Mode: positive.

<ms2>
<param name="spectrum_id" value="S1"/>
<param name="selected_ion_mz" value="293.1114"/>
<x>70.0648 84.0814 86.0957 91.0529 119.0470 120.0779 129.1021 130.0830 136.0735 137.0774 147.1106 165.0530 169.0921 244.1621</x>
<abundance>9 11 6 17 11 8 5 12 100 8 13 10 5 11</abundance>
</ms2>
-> Best ion formula, uncertain: C14H17N2O5+. Likely class: Carboxylic acids and derivatives. (p = 0.56). RT = 1.3 min.
Annotated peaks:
165.0530 C9H9O3+
129.1021 C6H13N2O+
119.0470 C8H7O+
91.0529 C7H7+
86.0957 C5H12N+
70.0648 C4H8N+

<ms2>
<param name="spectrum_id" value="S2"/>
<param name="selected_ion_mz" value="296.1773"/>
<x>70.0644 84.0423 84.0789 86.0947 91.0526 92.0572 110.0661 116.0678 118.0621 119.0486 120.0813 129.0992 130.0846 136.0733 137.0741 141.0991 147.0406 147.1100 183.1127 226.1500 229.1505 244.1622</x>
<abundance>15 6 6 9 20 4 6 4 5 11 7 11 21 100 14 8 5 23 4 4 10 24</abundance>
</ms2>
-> Low-mass fragments fit 147.1100 C6H15N2O2+, 86.0947 C5H12N+, 84.0789 C5H10N+, 70.0644 C4H8N+. RT = 1.3 min

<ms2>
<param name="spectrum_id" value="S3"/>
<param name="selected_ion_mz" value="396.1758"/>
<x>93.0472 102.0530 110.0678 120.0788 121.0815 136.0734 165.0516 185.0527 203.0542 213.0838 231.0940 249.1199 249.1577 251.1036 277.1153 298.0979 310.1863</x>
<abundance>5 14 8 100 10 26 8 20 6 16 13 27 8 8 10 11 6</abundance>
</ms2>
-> [M+H]+ of C18H25N3O7; a weak lead is Phe-Glu-Thr, CC(O)C(NC(=O)C(CCC(=O)O)NC(=O)C(N)Cc1ccccc1)C(=O)O or something close to it. (p = 0.51). RT = 1.4 min.
Annotated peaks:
298.0979 C12H16N3O6+ (loss of C6H10O)
277.1153 C14H17N2O4+
251.1036 C17H15O2+
249.1577 C14H21N2O2+
249.1199 C13H17N2O3+
231.0940 C9H15N2O5+
213.0838 C9H13N2O4+
203.0542 C8H11O6+
185.0527 C7H9N2O4+
102.0530 C4H8NO2+
Possible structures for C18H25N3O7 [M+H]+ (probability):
Phe-Glu-Thr, CC(O)C(NC(=O)C(CCC(=O)O)NC(=O)C(N)Cc1ccccc1)C(=O)O: 0.10
other: 0.90

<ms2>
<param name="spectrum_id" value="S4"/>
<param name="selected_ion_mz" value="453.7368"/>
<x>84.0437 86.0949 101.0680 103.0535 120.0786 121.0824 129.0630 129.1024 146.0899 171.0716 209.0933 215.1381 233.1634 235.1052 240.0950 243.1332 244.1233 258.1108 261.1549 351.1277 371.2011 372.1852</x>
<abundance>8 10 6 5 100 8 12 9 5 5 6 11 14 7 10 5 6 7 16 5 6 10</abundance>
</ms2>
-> Low-mass fragments fit 146.0899 C5H12N3O2+, 103.0535 C8H7+, 86.0949 C5H12N+, 84.0437 C4H6NO+. RT = 1.8 min

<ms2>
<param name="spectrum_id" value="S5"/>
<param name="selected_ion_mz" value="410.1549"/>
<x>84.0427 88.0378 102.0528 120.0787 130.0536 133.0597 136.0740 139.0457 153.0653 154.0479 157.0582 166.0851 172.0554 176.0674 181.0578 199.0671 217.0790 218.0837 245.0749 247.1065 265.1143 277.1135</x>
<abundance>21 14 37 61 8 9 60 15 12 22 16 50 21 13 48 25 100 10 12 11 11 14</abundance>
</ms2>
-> [M+H]+ of C18H23N3O8; a weak lead is Asp-Glu-Phe, NC(CC(=O)O)C(=O)NC(CCC(=O)O)C(=O)NC(Cc1ccccc1)C(=O)O or something close to it. Likely class: Polypeptides. (p = 0.68). RT = 1.8 min.
Annotated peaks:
277.1135 C14H17N2O4+
265.1143 C13H17N2O4+
247.1065 C13H15N2O3+
245.0749 C9H13N2O6+
217.0790 C8H13N2O5+
181.0578 C8H9N2O3+
176.0674 C10H10NO2+
166.0851 C9H12NO2+
157.0582 C6H9N2O3+
154.0479 C7H8NO3+
153.0653 C7H9N2O2+
133.0597 C4H9N2O3+
102.0528 C4H8NO2+
88.0378 C3H6NO2+
84.0427 C4H6NO+
Possible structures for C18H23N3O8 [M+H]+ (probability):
Asp-Glu-Phe, NC(CC(=O)O)C(=O)NC(CCC(=O)O)C(=O)NC(Cc1ccccc1)C(=O)O: 0.68
other: 0.32

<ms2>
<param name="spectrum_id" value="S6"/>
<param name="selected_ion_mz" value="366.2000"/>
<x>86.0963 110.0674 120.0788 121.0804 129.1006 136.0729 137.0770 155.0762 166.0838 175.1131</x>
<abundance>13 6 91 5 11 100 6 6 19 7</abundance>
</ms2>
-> Likely formula C18H27N3O5 ([M+H]+, ion C18H28N3O5+). A better scan would help confirm this. (p = 0.90). RT = 1.8 min.
Annotated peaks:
166.0838 C9H12NO2+
129.1006 C6H13N2O+
86.0963 C5H12N+

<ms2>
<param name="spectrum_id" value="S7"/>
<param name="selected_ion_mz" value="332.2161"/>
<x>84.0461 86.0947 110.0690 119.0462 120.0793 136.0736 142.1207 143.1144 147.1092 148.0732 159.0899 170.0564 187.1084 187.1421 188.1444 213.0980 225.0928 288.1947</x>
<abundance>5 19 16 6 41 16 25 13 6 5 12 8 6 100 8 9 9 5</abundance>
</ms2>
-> Likely formula C15H29N3O5 ([M+H]+, ion C15H30N3O5+). A better scan would help confirm this. (p = 0.92). RT = 2.2 min.
Annotated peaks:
187.1421 C9H19N2O2+
187.1084 C13H15O+
159.0899 C10H11N2+
148.0732 C9H10NO+
142.1207 C8H16NO+
110.0690 C5H8N3+
86.0947 C5H12N+
Possible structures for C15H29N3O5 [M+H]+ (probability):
Thr-Leu-Val, CC(C)CC(NC(=O)C(N)C(C)O)C(=O)NC(C(=O)O)C(C)C: 0.06
Thr-Ile-Val, CCC(C)C(NC(=O)C(N)C(C)O)C(=O)NC(C(=O)O)C(C)C: 0.06
other: 0.88

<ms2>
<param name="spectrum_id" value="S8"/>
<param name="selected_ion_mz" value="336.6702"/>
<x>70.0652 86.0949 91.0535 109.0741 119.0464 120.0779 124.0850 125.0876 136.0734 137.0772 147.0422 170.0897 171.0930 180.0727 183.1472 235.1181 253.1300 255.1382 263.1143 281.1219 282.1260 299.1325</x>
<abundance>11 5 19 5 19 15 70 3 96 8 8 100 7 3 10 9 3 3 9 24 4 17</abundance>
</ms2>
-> Low-mass fragments fit 91.0535 C7H7+, 70.0652 C4H8N+. RT = 2.2 min

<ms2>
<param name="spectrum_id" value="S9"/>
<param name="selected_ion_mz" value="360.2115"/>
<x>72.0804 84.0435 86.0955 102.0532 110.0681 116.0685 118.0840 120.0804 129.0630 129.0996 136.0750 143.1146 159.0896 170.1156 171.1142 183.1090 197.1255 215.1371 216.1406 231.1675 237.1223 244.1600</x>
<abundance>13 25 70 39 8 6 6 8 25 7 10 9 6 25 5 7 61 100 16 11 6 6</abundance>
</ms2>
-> [M+H]+ of C16H29N3O6; a weak lead is Glu-Ile-Val, CCC(C)C(NC(=O)C(N)CCC(=O)O)C(=O)NC(C(=O)O)C(C)C or something close to it. Likely class: Polypeptides. (p = 0.51). RT = 2.3 min.
Annotated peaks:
231.1675 C11H23N2O3+
215.1371 C10H19N2O3+
197.1255 C10H17N2O2+
171.1142 C13H15+
170.1156 C9H16NO2+
159.0896 C10H11N2+
129.0996 C6H13N2O+
118.0840 C5H12NO2+
116.0685 C5H10NO2+
102.0532 C4H8NO2+
86.0955 C5H12N+
84.0435 C4H6NO+
72.0804 C4H10N+
Possible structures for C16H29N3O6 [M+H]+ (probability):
Glu-Ile-Val, CCC(C)C(NC(=O)C(N)CCC(=O)O)C(=O)NC(C(=O)O)C(C)C: 0.34
Glu-Leu-Val, CC(C)CC(NC(=O)C(N)CCC(=O)O)C(=O)NC(C(=O)O)C(C)C: 0.09
other: 0.57

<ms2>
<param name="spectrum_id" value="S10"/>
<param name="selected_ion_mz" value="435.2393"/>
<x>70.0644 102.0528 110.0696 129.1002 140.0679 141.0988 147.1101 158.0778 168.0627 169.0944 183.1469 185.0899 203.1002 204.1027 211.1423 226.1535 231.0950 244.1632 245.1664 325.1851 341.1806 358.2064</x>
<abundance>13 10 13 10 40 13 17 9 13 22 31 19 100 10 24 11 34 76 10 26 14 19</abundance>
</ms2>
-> Probably not a sample metabolite as such: magnesium adduct ion, MgC15H38N3O8Na+. (p = 0.59). RT = 2.3 min

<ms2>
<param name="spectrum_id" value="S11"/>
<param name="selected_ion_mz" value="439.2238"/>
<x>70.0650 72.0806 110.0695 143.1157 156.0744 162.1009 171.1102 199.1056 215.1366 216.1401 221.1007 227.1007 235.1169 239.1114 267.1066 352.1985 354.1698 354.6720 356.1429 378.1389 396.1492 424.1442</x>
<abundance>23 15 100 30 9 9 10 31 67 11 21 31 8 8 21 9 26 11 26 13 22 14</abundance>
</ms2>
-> Low-mass fragments fit 72.0806 C4H10N+, 70.0650 C4H8N+. RT = 2.3 min

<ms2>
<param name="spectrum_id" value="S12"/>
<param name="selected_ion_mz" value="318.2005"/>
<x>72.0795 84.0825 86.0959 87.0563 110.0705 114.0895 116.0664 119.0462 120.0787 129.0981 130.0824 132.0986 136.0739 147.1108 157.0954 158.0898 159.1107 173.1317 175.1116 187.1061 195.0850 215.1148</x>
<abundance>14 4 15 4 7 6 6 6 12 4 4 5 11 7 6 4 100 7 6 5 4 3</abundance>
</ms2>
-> [M+H]+ of C14H27N3O5; a weak lead is Ser-Val-Leu, CC(C)CC(NC(=O)C(NC(=O)C(N)CO)C(C)C)C(=O)O or something close to it. Likely class: Carboxylic acids and derivatives. (p = 0.51). RT = 2.3 min.
Annotated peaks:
187.1061 C8H15N2O3+
173.1317 C13H17+
159.1107 C7H15N2O2+
158.0898 C6H12N3O2+
157.0954 C7H13N2O2+
147.1108 C6H15N2O2+
114.0895 C6H12NO+
110.0705 C5H8N3+
86.0959 C5H12N+
72.0795 C4H10N+
Possible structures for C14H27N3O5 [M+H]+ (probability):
Ser-Val-Ile, CCC(C)C(NC(=O)C(NC(=O)C(N)CO)C(C)C)C(=O)O: 0.20
Ser-Val-Leu, CC(C)CC(NC(=O)C(NC(=O)C(N)CO)C(C)C)C(=O)O: 0.15
Ser-Leu-Val, CC(C)CC(NC(=O)C(N)CO)C(=O)NC(C(=O)O)C(C)C: 0.07
other: 0.58

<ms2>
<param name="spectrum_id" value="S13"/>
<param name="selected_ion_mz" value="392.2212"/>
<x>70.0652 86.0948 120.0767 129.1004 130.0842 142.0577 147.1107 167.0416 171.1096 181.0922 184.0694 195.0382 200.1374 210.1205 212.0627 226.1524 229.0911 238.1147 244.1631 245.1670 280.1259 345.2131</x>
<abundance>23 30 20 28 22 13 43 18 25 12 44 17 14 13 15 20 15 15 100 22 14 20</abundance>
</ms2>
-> Low-mass fragments fit 147.1107 C6H15N2O2+, 86.0948 C5H12N+, 70.0652 C4H8N+. RT = 2.3 min

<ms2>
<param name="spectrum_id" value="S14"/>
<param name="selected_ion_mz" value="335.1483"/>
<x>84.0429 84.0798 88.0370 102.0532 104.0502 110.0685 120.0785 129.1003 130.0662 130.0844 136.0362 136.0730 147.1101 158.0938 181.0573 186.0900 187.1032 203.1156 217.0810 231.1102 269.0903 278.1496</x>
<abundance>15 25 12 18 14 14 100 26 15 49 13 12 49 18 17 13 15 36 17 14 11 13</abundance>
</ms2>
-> Low-mass fragments fit 147.1101 C6H15N2O2+, 102.0532 C4H8NO2+, 88.0370 C3H6NO2+, 84.0798 C5H10N+. RT = 2.4 min

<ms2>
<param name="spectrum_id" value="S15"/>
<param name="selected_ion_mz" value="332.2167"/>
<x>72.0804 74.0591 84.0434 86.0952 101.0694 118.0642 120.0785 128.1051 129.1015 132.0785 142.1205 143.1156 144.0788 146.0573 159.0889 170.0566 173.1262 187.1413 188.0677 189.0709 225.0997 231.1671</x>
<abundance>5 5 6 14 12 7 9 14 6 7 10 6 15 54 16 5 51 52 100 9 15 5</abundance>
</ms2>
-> Likely formula C15H29N3O5 ([M+H]+, ion C15H30N3O5+). (p = 0.96). RT = 2.4 min.
Annotated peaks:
231.1671 C11H23N2O3+
187.1413 C9H19N2O2+
173.1262 C8H17N2O2+
159.0889 C10H11N2+
146.0573 C9H8NO+
144.0788 C10H10N+
143.1156 C7H15N2O+
142.1205 C8H16NO+
132.0785 C9H10N+
129.1015 C6H13N2O+
128.1051 C7H14NO+
118.0642 C8H8N+
101.0694 C4H9N2O+
86.0952 C5H12N+
84.0434 C4H6NO+
74.0591 C3H8NO+
72.0804 C4H10N+
Possible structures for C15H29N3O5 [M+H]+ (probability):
Thr-Val-Leu, CC(C)CC(NC(=O)C(NC(=O)C(N)C(C)O)C(C)C)C(=O)O: 0.13
Thr-Val-Ile, CCC(C)C(NC(=O)C(NC(=O)C(N)C(C)O)C(C)C)C(=O)O: 0.07
other: 0.80

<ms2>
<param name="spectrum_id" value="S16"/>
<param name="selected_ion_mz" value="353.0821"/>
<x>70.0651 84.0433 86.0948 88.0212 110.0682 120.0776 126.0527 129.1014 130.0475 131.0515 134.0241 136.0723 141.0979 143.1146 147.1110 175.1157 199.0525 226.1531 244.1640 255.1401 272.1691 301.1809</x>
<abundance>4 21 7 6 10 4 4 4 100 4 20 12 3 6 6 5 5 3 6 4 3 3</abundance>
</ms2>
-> Best ion formula, uncertain: C12H21N2O6S2+. (p = 0.62). RT = 2.5 min.
Annotated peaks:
199.0525 C8H11N2O2S+
147.1110 C6H15N2O2+
130.0475 C5H8NO3+
129.1014 C6H13N2O+
88.0212 C3H6NS+
86.0948 C5H12N+
84.0433 C4H6NO+
70.0651 C4H8N+
Possible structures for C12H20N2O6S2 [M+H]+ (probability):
CSCSCC(NC(=O)CCC(NC(C)=O)C(=O)O)C(=O)O (in silico): 0.10
other: 0.90

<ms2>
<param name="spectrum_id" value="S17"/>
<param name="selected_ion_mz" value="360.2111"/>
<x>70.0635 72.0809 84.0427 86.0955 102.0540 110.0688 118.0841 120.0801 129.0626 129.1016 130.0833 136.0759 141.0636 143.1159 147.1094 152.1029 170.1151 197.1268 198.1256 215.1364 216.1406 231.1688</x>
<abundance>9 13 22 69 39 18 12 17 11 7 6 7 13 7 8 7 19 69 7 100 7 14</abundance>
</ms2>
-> [M+H]+ of C16H29N3O6; a weak lead is Glu-Ile-Val, CCC(C)C(NC(=O)C(N)CCC(=O)O)C(=O)NC(C(=O)O)C(C)C or something close to it. Likely class: Polypeptides. (p = 0.51). RT = 2.5 min.
Annotated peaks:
231.1688 C11H23N2O3+
215.1364 C10H19N2O3+
198.1256 C14H16N+
197.1268 C10H17N2O2+
170.1151 C9H16NO2+
143.1159 C7H15N2O+
141.0636 C6H9N2O2+
129.1016 C6H13N2O+
118.0841 C5H12NO2+
110.0688 C5H8N3+
102.0540 C4H8NO2+
86.0955 C5H12N+
84.0427 C4H6NO+
72.0809 C4H10N+
70.0635 C4H8N+
Possible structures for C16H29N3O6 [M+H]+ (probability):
Glu-Ile-Val, CCC(C)C(NC(=O)C(N)CCC(=O)O)C(=O)NC(C(=O)O)C(C)C: 0.34
Glu-Leu-Val, CC(C)CC(NC(=O)C(N)CCC(=O)O)C(=O)NC(C(=O)O)C(C)C: 0.09
other: 0.57

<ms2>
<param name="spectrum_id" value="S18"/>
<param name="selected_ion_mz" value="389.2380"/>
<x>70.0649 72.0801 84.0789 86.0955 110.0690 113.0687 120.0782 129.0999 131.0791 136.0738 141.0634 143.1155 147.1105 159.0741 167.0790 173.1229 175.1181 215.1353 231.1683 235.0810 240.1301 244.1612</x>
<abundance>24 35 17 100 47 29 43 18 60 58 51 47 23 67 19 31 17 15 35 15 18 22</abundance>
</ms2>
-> Likely formula C17H32N4O6 ([M+H]+, ion C17H33N4O6+). (p = 0.90). RT = 2.6 min.
Annotated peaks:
244.1612 C11H22N3O3+
240.1301 C11H18N3O3+
231.1683 C11H23N2O3+
215.1353 C10H19N2O3+
167.0790 C8H11N2O2+
159.0741 C6H11N2O3+
147.1105 C6H15N2O2+
143.1155 C7H15N2O+
141.0634 C6H9N2O2+
131.0791 C5H11N2O2+
129.0999 C6H13N2O+
113.0687 C5H9N2O+
110.0690 C5H8N3+
86.0955 C5H12N+
84.0789 C5H10N+
72.0801 C4H10N+
70.0649 C4H8N+
Possible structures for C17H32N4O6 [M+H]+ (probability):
CC(C)CC(NC(=O)C(NC(=O)CN)C(C)O)C(=O)NC(C(=O)O)C(C)C (in silico): 0.11
CCC(C)C(NC(=O)C(NC(=O)CN)C(C)O)C(=O)NC(C(=O)O)C(C)C (in silico): 0.03
other: 0.86

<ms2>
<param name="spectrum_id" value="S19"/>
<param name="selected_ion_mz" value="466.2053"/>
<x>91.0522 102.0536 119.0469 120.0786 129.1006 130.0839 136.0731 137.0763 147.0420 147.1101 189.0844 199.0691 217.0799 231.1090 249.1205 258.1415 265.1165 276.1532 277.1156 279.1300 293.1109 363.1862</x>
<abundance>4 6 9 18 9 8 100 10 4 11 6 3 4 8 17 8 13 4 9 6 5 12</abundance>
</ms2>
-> Low-mass fragments fit 147.1101 C6H15N2O2+, 102.0536 C4H8NO2+. RT = 2.6 min

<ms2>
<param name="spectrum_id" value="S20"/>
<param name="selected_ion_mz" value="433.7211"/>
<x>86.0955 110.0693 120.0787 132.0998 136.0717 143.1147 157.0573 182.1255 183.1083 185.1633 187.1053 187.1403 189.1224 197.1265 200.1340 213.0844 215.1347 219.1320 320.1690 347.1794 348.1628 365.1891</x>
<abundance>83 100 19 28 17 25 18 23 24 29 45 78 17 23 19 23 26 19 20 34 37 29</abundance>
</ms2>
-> Low-mass fragments fit 86.0955 C5H12N+. RT = 2.6 min

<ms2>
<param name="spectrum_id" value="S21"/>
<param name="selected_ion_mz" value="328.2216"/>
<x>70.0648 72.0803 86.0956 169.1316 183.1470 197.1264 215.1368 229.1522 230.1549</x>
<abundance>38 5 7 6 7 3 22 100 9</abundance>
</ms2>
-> [M+H]+ of C16H29N3O4; a weak lead is Diprotin B, CC(C)CC(NC(=O)C1CCCN1C(=O)C(N)C(C)C)C(=O)O or something close to it. Likely class: Carboxylic acids and derivatives. (p = 0.52). RT = 2.6 min.
Annotated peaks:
229.1522 C11H21N2O3+ (loss of C5H9NO)
215.1368 C10H19N2O3+
183.1470 C10H19N2O+
169.1316 C9H17N2O+
86.0956 C5H12N+
72.0803 C4H10N+
70.0648 C4H8N+
Possible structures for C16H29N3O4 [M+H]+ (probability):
Diprotin B, CC(C)CC(NC(=O)C1CCCN1C(=O)C(N)C(C)C)C(=O)O: 0.30
CCC(C)C(NC(=O)C1CCCN1C(=O)C(N)C(C)C)C(=O)O: 0.11
other: 0.59

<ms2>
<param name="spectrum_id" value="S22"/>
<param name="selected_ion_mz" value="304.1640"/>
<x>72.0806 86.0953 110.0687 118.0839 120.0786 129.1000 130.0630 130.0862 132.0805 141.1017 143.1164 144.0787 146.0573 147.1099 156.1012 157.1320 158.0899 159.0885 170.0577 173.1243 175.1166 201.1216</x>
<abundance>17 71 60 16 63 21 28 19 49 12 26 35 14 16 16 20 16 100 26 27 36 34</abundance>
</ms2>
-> [M+H]+ of C16H21N3O3; a weak lead is tryptophylvaline, CC(C)C(NC(=O)C(N)Cc1c[nH]c2ccccc12)C(=O)O or something close to it. Likely class: Carboxylic acids and derivatives. (p = 0.69). RT = 2.6 min.
Annotated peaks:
201.1216 C9H17N2O3+
170.0577 C11H8NO+
158.0899 C6H12N3O2+
157.1320 C8H17N2O+
156.1012 C8H14NO2+
147.1099 C6H15N2O2+
146.0573 C9H8NO+
144.0787 C10H10N+
143.1164 C7H15N2O+
141.1017 C7H13N2O+
132.0805 C9H10N+
130.0862 C6H12NO2+
130.0630 C9H8N+
129.1000 C6H13N2O+
118.0839 C5H12NO2+
86.0953 C5H12N+
72.0806 C4H10N+
Possible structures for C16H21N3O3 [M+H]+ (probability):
tryptophylvaline, CC(C)C(NC(=O)C(N)Cc1c[nH]c2ccccc12)C(=O)O: 0.69
other: 0.31

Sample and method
Species: Mus musculus
MS platform: impact
Sample: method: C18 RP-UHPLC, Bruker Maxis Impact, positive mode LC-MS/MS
